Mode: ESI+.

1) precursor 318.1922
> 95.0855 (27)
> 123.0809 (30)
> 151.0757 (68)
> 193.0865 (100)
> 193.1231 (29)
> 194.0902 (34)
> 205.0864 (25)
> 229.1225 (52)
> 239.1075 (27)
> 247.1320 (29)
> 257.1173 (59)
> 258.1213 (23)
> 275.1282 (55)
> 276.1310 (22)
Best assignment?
Tentative composition C15H28NO6+. This scan alone may not settle the call. Retention 303 s.

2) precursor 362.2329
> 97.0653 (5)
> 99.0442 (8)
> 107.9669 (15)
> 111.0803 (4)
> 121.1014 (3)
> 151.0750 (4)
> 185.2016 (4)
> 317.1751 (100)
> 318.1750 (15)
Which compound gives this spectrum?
Tentative composition C21H32NO4+. This spectrum alone may not be enough to confirm it. (p = 0.53). Retention 305 s.

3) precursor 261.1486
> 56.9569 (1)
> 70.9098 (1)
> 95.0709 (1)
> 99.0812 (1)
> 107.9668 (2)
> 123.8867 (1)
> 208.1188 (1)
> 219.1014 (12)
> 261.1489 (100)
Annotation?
Tentative composition C16H21O3+. (p = 0.67). Retention 301 s.

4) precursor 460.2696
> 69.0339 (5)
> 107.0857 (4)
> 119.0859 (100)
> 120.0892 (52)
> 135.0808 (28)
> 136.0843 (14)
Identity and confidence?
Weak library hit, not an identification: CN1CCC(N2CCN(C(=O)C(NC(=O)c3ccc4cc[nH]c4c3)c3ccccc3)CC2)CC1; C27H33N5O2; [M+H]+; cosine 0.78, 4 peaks. By mass alone: 135.0808 C9H11O+, 119.0859 C9H11+, 69.0339 C4H5O+. Retention 304 s.

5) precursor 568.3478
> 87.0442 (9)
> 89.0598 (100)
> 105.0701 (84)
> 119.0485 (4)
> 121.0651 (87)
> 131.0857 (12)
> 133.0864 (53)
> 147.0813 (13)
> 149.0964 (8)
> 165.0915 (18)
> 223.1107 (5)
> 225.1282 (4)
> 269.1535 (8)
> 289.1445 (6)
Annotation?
C30H50NO9+; most likely C30H46O9 as [M+NH4]+. No structure assigned. (p = 0.87). Retention 307 s.
Chance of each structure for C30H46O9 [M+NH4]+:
CC(c1ccccc1)c1ccc(OCCOCCOCCOCCOCCOCCOCCOCCO)cc1 (in silico) (0.10)
other (0.90)

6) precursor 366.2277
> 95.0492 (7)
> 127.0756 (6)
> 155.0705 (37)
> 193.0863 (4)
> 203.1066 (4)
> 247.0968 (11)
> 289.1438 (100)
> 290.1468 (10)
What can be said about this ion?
C20H32NO5+; most likely C20H28O5 as [M+NH4]+. No structure assigned. (p = 0.71). Retention 301 s.

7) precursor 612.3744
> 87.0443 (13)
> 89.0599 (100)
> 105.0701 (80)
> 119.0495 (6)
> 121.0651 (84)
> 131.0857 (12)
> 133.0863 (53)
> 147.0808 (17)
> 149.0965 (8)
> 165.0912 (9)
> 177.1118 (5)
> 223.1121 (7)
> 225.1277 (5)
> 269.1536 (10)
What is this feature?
C32H54NO10+; most likely C32H50O10 as [M+NH4]+. No structure assigned. (p = 0.89). Retention 307 s.
Chance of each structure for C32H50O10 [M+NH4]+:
CC(c1ccccc1)c1ccc(OCCOCCOCCOCCOCCOCCOCCOCCOCCO)cc1 (in silico) (0.09)
OCCOCCOCCOCCOCCOCCOCCOCCOCCOc1ccccc1CCc1ccccc1 (in silico) (0.03)
other (0.88)

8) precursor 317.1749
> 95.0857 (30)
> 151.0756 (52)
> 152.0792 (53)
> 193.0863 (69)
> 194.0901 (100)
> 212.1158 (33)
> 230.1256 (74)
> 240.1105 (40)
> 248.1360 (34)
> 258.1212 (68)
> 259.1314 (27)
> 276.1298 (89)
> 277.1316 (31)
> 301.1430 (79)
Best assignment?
Composition C19H25O4+; not identified further. This scan alone may not settle the call. Some main peaks are unassigned, so the spectrum may be mixed. Retention 305 s.

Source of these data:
Organism: Homo sapiens
Instrument: Q Exactive
Run details: treatment: peroxymonosulfate bleaching; material: tooth crown (enamel and dentin); method: C18 LC-MS/MS positive mode DDA, Q Exactive
Title: phase 3 300 human teeth samples
MassIVE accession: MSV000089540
